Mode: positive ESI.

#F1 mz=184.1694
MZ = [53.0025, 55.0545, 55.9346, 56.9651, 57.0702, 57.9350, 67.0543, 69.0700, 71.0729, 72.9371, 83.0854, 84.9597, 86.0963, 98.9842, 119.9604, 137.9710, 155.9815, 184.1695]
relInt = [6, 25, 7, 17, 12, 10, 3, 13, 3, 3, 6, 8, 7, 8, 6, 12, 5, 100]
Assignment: C11H22NO+; most likely C11H21NO as [M+H]+. No structure assigned. Eluted at 11.8 min.

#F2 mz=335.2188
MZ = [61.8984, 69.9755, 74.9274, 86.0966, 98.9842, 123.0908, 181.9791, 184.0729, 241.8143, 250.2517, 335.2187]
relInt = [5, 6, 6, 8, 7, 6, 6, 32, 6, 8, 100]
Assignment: Low-mass fragments fit 123.0908 C7H11N2+, 86.0966 C5H12N+. No confident formula. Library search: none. Eluted at 11.8 min.

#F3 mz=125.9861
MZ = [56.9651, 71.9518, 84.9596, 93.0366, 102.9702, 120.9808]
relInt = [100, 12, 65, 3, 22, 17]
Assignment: Likely inorganic or metal-containing ion. Confidence 0.80. Eluted at 11.8 min.

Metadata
Species: Homo sapiens
Mass spectrometer: Q Exactive
Material: plasma
Clinical group: first episode psychosis
Study: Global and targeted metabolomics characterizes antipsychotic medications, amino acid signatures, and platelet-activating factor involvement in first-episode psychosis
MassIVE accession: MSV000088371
